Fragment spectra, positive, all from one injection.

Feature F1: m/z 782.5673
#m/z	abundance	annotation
183.992	100	C7H5O4P+•
722.586	76
723.598	37
598.584	17
599.592	9
721.611	7
Annotation: Probably PC 36:4, C44H80NO8P, as [M+H]+. Confidence 0.80. tR 3149 s.

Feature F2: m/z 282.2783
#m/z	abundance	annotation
282.279	100	C18H36NO+ (precursor)
247.242	46	C18H31+ (H2O + NH3 lost)
265.252	38	C18H33O+ (NH3 lost)
97.101	25	C7H13+ (C11H23NO lost)
135.117	20	C10H15+ (C8H21NO lost)
114.091	17	C6H12NO+ (C12H24 lost)
149.132	17	C11H17+ (C7H19NO lost)
111.117	17	C8H15+ (C10H21NO lost)
95.085	15	C7H11+ (C11H25NO lost)
128.107	14	C7H14NO+ (C11H22 lost)
121.101	14	C9H13+ (C9H23NO lost)
109.101	12	C8H13+ (C10H23NO lost)
163.148	12
100.075	11	C5H10NO+ (C13H26 lost)
142.123	10	C8H16NO+ (C10H20 lost)
125.096	9	C8H13O+ (C10H23N lost)
177.164	9
139.112	9	C9H15O+ (C9H21N lost)
111.080	8	C7H11O+ (C11H25N lost)
123.117	7	C9H15+ (C9H21NO lost)
156.138	7	C9H18NO+ (C9H18 lost)
97.064	7	C6H9O+ (C12H27N lost)
170.154	7	C10H20NO+ (C8H16 lost)
191.179	6
107.085	6	C8H11+ (C10H25NO lost)
153.127	6	C10H17O+ (C8H19N lost)
184.170	6	C11H22NO+ (C7H14 lost)
125.132	5	C9H17+ (C9H19NO lost)
Annotation: A weak lead: FA 18:1 amide, C18H35NO, [M+H]+. Confidence 0.62. tR 3157 s.

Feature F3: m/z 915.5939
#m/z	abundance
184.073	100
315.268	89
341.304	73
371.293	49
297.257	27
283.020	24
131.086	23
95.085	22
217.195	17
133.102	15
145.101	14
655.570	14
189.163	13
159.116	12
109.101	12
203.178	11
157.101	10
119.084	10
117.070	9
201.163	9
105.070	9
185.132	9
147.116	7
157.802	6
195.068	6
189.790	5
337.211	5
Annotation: Low-mass fragments fit 159.116 C12H15+, 157.101 C12H13+, 145.101 C11H13+, 133.102 C10H13+, 131.086 C10H11+, 117.070 C9H9+, 109.101 C8H13+, 105.070 C8H9+, 95.085 C7H11+. No confident formula. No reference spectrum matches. tR 3158 s.

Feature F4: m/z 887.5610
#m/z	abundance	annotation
283.018	100	C6H13NaO9P+
605.646	44
627.649	42
645.646	6
Annotation: Probably PI 36:1, C45H85O13P, as [M+Na]+. Confidence 0.80. tR 3160 s.

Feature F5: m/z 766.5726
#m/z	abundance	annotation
184.008	100
625.579	84	C42H75NO2+•
624.628	40
623.674	9
Annotation: Best ion formula, uncertain: C44H81NO7P+. This scan alone may not settle the call. Confidence 0.70. tR 3175 s.

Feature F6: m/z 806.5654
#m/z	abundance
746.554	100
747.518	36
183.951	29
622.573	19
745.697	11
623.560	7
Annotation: Best ion formula, uncertain: C46H81NO8P+. This scan alone may not settle the call. tR 3187 s.

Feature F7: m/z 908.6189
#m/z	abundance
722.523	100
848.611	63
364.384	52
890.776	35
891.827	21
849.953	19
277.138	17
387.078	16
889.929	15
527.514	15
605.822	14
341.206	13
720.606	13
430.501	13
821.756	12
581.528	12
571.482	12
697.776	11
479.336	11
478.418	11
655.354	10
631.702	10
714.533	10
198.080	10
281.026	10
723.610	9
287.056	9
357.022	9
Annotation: Best ion formula, uncertain: C47H91NO13P+. Another ion of the same compound would help confirm this. tR 3192 s.

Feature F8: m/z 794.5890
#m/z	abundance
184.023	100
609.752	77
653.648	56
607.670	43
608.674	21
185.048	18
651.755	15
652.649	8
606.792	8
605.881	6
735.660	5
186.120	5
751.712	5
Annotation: Best ion formula, uncertain: C42H85NO10P+. Some main peaks are unassigned, so the spectrum may be mixed. tR 3195 s.

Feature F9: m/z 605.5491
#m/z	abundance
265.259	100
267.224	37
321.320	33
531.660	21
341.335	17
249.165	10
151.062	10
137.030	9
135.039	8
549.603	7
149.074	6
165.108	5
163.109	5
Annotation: Best ion formula, uncertain: C39H73O4+. Some main peaks are unassigned, so the spectrum may be mixed. tR 3197 s.

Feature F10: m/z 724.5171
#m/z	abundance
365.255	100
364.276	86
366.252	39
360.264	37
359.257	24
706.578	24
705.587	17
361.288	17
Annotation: Best ion formula, uncertain: C41H73NO7P+. The selected precursor is its M+2 isotope peak. Confidence 0.62. tR 3199 s.

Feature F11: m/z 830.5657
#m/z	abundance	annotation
647.500	100
146.982	50	C2H5NaO4P+
625.518	22
771.492	16	C43H73NaO8P+ (C3H9N lost)
184.073	9
830.565	4	C46H82NNaO8P+ (precursor)
Annotation: Ion C46H82NNaO8P+, likely [M+Na]+ of C46H82NO8P; structure open. Class: Glycerophospholipids. Confidence 0.78. tR 3200 s.

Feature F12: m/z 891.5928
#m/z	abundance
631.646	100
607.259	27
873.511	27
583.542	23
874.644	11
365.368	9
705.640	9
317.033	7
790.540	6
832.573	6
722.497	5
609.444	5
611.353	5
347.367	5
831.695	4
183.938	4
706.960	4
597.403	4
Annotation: Best ion formula, uncertain: C47H88O13P+. This scan alone may not settle the call. Some main peaks are unassigned, so the spectrum may be mixed. tR 3204 s.

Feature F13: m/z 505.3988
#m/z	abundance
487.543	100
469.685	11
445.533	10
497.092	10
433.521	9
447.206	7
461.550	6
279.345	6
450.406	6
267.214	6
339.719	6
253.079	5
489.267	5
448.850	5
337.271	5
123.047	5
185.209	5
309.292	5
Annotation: Best ion formula, uncertain: C30H53N2O4+. This scan alone may not settle the call. Some main peaks are unassigned, so the spectrum may be mixed. tR 3206 s.

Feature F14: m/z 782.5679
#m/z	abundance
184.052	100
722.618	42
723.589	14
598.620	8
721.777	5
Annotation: Probably PC 36:4, C44H80NO8P, as [M+H]+. Confidence 0.84. tR 3211 s.

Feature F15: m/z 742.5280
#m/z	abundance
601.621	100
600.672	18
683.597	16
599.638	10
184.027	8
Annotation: Composition C41H75NO8P+; not identified further. The selected precursor is its M+2 isotope peak. tR 3218 s.

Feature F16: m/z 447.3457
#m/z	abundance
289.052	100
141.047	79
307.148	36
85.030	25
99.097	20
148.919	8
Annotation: Best ion formula, uncertain: C28H47O4+. This scan alone may not settle the call. Some main peaks are unassigned, so the spectrum may be mixed. tR 3234 s.

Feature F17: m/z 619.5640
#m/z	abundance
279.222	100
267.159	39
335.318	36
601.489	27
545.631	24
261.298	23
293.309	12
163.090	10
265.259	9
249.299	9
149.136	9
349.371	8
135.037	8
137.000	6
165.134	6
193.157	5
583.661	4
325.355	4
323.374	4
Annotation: Best ion formula, uncertain: C40H75O4+. Some main peaks are unassigned, so the spectrum may be mixed. tR 3241 s.

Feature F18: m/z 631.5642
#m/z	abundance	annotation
341.305	100	C21H41O3+
631.565	77	C41H75O4+ (precursor)
95.085	49	C7H11+
109.101	34	C8H13+
123.117	21	C9H15+
97.101	15	C7H13+
121.101	13	C9H13+
395.315	12	C24H43O4+
161.132	12	C12H17+
273.257	11	C20H33+
133.101	9	C10H13+
111.117	9	C8H15+
137.132	9	C10H17+
267.268	9	C18H35O+
135.117	9	C10H15+
97.065	8	C6H9O+
175.148	7	C13H19+
107.085	7	C8H11+
93.070	7	C7H9+
147.117	7	C11H15+
119.085	5	C9H11+
191.179	4	C14H23+
Annotation: Ion C41H75O4+, likely [M+H-H2O]+ of C41H76O5; structure open. Class: Glycerolipids. Confidence 0.91. tR 3245 s.

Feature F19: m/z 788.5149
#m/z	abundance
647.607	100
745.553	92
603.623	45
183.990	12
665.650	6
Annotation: Best ion formula, uncertain: C43H76NNaO8P+. This scan alone may not settle the call. Some main peaks are unassigned, so the spectrum may be mixed. tR 3248 s.

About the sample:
Organism: Homo sapiens
Mass spectrometer: LTQ Orbitrap Velos
Preparation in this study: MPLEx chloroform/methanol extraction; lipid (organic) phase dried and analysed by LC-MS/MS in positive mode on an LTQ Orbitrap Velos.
Method: lipidomics, positive mode
Treatment: mock infection
Time: 24 hours
Material: Calu-3 2B4 cells
Study: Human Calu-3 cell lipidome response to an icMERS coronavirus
